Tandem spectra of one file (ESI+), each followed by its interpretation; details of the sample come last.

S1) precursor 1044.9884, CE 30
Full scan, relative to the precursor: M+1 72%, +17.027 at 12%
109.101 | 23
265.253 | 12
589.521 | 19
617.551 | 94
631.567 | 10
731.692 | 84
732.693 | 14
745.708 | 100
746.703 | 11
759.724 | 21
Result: Ion formula C67H130NO6+; adduct and structure open. It comes off at 1328 s.

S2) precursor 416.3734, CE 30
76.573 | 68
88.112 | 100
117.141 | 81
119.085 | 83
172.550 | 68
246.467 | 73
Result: Ion formula C24H50NO4+; adduct and structure open. Much of the strong signal is not assigned to this ion. The spectrum may be mixed. It comes off at 1345 s.

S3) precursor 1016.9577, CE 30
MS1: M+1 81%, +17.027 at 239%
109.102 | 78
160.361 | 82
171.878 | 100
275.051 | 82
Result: Best ion formula, uncertain: C65H126NO6+. Much of the strong signal is not assigned to this ion. It comes off at 1332 s.

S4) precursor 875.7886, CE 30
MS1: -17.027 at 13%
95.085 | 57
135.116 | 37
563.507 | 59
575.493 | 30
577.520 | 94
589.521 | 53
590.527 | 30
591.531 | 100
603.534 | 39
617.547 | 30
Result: Best ion formula, uncertain: C55H104NO6+. The selected precursor is its M+1 isotope peak. It comes off at 1334 s.

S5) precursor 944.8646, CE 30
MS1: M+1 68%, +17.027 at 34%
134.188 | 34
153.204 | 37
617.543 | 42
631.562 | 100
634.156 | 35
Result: Best ion formula, uncertain: C60H114NO6+. It comes off at 1338 s.

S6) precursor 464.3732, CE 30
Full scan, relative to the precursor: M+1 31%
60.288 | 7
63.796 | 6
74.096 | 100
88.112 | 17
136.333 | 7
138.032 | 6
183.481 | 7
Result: Ion formula C28H50NO4+; adduct and structure open. It comes off at 1332 s.
Annotated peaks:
  74.096 C4H12N+
  88.112 C5H14N+

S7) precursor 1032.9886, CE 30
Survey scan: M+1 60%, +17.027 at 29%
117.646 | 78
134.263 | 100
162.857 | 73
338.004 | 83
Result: Ion formula C66H130NO6+; adduct and structure open. This scan alone may not settle the call. Much of the strong signal is not assigned to this ion. It comes off at 1346 s.

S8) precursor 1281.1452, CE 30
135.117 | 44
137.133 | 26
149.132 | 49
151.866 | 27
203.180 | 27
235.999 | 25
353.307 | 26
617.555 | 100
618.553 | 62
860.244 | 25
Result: Fragments with one fitting formula: 149.132 C11H17+, 135.117 C10H15+. Formula: undetermined. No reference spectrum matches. It comes off at 1328 s.

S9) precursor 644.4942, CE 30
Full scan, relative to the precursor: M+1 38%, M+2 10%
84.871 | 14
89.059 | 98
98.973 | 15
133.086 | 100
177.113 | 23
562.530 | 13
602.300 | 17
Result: C32H70NO11+; most likely C32H66O11 as [M+NH4]+. No structure assigned. Class: Organooxygen compounds. It comes off at 1337 s.
Possible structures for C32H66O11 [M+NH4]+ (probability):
  0.37 CCCCCCCCCCCCOCCOCCOCCOCCOCCOCCOCCOCCOCCOCCO
  0.06 CC(C)CC(C)CC(CC(C)C)OCCOCCOCCOCCOCCOCCOCCOCCOCCOCCO
  0.04 CCCCCCCCCCC(C)OCCOCCOCCOCCOCCOCCOCCOCCOCCOCCO (in silico)
  0.53 none of these
Annotated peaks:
  89.059 C4H9O2+
  133.086 C6H13O3+
  177.113 C8H17O4+

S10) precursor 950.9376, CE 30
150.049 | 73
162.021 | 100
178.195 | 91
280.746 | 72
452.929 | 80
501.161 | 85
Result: Best ion formula, uncertain: C61H122NO5+. The selected precursor is its M+2 isotope peak. The spectrum may be mixed. It comes off at 1334 s.

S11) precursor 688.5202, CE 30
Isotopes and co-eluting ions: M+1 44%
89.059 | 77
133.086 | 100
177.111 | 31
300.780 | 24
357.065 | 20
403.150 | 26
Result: [M+NH4]+ of C34H70O12; a weak lead is CCCCCCCCCCCCOCCOCCOCCOCCOCCOCCOCCOCCOCCOCCOCCO or something close to it. Class: Organooxygen compounds. It comes off at 1350 s.
Possible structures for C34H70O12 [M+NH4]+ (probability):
  0.66 CCCCCCCCCCCCOCCOCCOCCOCCOCCOCCOCCOCCOCCOCCOCCO
  0.34 none of these
Annotated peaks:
  89.059 C4H9O2+
  133.086 C6H13O3+
  177.111 C8H17O4+

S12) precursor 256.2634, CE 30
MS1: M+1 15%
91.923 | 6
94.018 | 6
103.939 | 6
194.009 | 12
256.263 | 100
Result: Best ion formula, uncertain: C16H34NO+. It comes off at 1328 s.

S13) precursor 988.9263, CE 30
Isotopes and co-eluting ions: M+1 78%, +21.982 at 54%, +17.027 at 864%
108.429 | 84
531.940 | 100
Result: Best ion formula, uncertain: C63H122NO6+. This scan alone may not settle the call. Much of the strong signal is not assigned to this ion. It comes off at 1331 s.

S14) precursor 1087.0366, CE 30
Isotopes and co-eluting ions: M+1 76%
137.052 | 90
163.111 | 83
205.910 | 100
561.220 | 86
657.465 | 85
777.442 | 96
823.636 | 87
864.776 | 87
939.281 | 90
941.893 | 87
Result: Best ion formula, uncertain: C70H136NO6+. This scan alone may not settle the call. Much of the strong signal is not assigned to this ion. It comes off at 1341 s.

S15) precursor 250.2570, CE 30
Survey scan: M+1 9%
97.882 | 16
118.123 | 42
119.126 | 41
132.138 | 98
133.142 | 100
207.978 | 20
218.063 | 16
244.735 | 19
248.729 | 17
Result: Formula: undetermined. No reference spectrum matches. It comes off at 1339 s.

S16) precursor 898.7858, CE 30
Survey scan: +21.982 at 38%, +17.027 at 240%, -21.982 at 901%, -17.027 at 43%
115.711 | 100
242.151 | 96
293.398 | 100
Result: Best ion formula, uncertain: C55H105NNaO6+. This ion alone may not settle the call. Much of the strong signal is not assigned to this ion. It comes off at 1340 s.

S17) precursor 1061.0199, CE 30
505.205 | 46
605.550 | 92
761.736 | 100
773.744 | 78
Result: Best ion formula, uncertain: C68H134NO6+. It comes off at 1348 s.
Annotated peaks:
  605.550 C39H73O4+
  761.736 C50H97O4+

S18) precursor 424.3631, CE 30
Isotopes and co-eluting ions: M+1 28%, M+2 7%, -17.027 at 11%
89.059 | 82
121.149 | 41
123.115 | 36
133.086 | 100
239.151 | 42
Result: [M+NH4]+ of C22H46O6; a weak lead is Laureth-5, CCCCCCCCCCCCOCCOCCOCCOCCOCCO or something close to it. It comes off at 1335 s.
Possible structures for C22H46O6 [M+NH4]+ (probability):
  0.67 Laureth-5, CCCCCCCCCCCCOCCOCCOCCOCCOCCO
  0.33 none of these

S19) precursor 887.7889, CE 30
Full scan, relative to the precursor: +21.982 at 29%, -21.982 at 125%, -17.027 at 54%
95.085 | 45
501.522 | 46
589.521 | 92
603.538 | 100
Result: Best ion formula, uncertain: C56H104NO6+. The selected precursor is its M+1 isotope peak. It comes off at 1327 s.

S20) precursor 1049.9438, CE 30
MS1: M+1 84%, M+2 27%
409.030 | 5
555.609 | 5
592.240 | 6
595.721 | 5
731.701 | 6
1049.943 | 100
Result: Best ion formula, uncertain: C67H126NaO6+. This ion alone may not settle the call. It comes off at 1331 s.

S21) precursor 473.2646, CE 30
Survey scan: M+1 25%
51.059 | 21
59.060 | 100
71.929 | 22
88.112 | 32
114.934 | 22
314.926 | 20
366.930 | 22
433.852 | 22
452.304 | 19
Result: Fragments with one fitting formula: 88.112 C5H14N+, 59.060 C2H7N2+. Formula candidates: C26H37N2O6+ 0.16. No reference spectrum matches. It comes off at 1342 s.

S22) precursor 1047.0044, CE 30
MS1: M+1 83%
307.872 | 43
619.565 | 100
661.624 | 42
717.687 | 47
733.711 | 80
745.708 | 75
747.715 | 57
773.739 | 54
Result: C67H132NO6+; most likely C67H128O6 as [M+NH4]+. No structure assigned. It comes off at 1344 s.

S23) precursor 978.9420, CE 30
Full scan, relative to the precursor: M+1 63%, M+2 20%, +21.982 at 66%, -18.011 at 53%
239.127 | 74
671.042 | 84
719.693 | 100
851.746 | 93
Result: Ion formula C62H124NO6+; adduct and structure open. Much of the strong signal is not assigned to this ion. It comes off at 1329 s.

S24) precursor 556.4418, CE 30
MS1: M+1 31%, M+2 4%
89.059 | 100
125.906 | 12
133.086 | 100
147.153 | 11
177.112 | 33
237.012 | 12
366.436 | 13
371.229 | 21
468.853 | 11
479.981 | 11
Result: [M+NH4]+ of C28H58O9; probably Octaethylene glycol monododecyl ether, CCCCCCCCCCCCOCCOCCOCCOCCOCCOCCOCCOCCO or a near isomer. Class: Organooxygen compounds. It comes off at 1327 s.
Possible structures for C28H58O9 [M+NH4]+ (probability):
  0.73 Octaethylene glycol monododecyl ether, CCCCCCCCCCCCOCCOCCOCCOCCOCCOCCOCCOCCO
  0.27 none of these
Annotated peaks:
  89.059 C4H9O2+
  133.086 C6H13O3+
  177.112 C8H17O4+

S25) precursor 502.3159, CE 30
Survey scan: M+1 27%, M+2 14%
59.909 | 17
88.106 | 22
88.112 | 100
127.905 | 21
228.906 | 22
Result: Fragments with one fitting formula: 88.112 C5H14N+. Formula candidates: C29H44NO6+ 0.19. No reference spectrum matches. It comes off at 1331 s.

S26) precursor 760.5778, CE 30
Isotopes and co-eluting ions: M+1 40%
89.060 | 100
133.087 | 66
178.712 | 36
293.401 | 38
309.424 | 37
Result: [M+NH4]+ of C38H78O13; a weak lead is CCCCCCCCCCCCCCOCCOCCOCCOCCOCCOCCOCCOCCOCCOCCOCCOCCO or something close to it. Class: Organooxygen compounds. It comes off at 1341 s.
Possible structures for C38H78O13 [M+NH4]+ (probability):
  0.38 CCCCCCCCCCCCCCOCCOCCOCCOCCOCCOCCOCCOCCOCCOCCOCCOCCO
  0.62 none of these
Annotated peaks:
  89.060 C4H9O2+
  133.087 C6H13O3+

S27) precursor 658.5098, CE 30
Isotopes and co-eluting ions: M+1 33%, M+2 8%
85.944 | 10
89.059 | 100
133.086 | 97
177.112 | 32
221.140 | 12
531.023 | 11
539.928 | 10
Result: C33H72NO11+; most likely C33H68O11 as [M+NH4]+. No structure assigned. Class: Organooxygen compounds. It comes off at 1337 s.
Possible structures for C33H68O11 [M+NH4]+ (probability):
  0.23 C13-Alcohol-10-ethoxylate, CCCCCCCCCCCCCOCCOCCOCCOCCOCCOCCOCCOCCOCCOCCO
  0.20 CCCCCCCCCCCC(C)OCCOCCOCCOCCOCCOCCOCCOCCOCCOCCO
  0.05 CC(C)CCCCCCCCCCOCCOCCOCCOCCOCCOCCOCCOCCOCCOCCO
  0.52 none of these
Annotated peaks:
  89.059 C4H9O2+
  133.086 C6H13O3+
  177.112 C8H17O4+

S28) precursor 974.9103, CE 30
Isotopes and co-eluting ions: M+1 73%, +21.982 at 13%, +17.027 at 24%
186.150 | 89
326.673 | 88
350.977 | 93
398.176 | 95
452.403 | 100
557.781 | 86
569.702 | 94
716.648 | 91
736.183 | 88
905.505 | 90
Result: Best ion formula, uncertain: C62H120NO6+. Much of the strong signal is not assigned to this ion. It comes off at 1339 s.

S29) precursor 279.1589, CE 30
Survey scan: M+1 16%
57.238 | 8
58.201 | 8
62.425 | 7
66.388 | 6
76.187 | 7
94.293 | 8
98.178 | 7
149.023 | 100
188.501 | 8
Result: Ion formula C16H23O4+; adduct and structure open. Class: Benzene and substituted derivatives. This scan alone may not settle the call. It comes off at 1334 s.
Possible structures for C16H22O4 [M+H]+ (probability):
  0.23 Dibutyl phthalate, CCCCOC(=O)c1ccccc1C(=O)OCCCC
  0.10 Octyl hydrogen phthalate, CCCCCCCCOC(=O)c1ccccc1C(=O)O
  0.08 Diisobutyl phthalate, CC(C)COC(=O)c1ccccc1C(=O)OCC(C)C
  0.06 MEHP, CCCCC(CC)COC(=O)c1ccccc1C(=O)O
  0.53 none of these
Annotated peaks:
  149.023 C8H5O3+ (C8H18O lost)

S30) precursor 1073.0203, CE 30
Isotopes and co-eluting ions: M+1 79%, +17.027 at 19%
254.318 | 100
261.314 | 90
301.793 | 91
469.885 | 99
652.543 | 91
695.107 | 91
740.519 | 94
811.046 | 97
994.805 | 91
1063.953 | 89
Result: Best ion formula, uncertain: C69H134NO6+. This scan alone may not settle the call. Much of the strong signal is not assigned to this ion. It comes off at 1334 s.

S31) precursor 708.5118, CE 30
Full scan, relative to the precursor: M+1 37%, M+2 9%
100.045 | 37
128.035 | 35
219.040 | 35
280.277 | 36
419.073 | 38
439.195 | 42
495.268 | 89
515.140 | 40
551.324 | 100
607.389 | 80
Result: Best ion formula, uncertain: C49H67NNaO+. This scan alone may not settle the call. It comes off at 1340 s.

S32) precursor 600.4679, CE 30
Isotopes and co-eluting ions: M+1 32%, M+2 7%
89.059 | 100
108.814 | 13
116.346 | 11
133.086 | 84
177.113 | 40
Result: [M+NH4]+ of C30H62O10; probably Polidocanol, CCCCCCCCCCCCOCCOCCOCCOCCOCCOCCOCCOCCOCCO or a near isomer. Class: Organooxygen compounds. It comes off at 1332 s.
Possible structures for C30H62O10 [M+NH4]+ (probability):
  0.88 Polidocanol, CCCCCCCCCCCCOCCOCCOCCOCCOCCOCCOCCOCCOCCO
  0.12 none of these
Annotated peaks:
  89.059 C4H9O2+
  133.086 C6H13O3+
  177.113 C8H17O4+

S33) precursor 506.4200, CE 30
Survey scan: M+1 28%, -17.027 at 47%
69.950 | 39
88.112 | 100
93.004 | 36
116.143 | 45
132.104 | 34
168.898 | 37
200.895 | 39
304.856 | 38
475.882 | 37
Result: Best ion formula, uncertain: C31H56NO4+. Much of the strong signal is not assigned to this ion. It comes off at 1335 s.

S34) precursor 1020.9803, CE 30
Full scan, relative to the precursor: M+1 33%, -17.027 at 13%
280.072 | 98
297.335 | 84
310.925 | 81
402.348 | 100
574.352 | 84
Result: Best ion formula, uncertain: C65H128NO6+. The selected precursor is its M+2 isotope peak. It comes off at 1335 s.

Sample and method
Organism or sample type: Caenorhabditis elegans
Instrument: Thermo Orbitrap ID-X Tribrid
Sample: genotype: wild type; method: positive mode lipidomics, C18; medium: NGM plates with OP50, 51 mM NaCl; time: day 1 adult; material: whole worms (day 1 adults); sample source: C.Elegans tissue
Study: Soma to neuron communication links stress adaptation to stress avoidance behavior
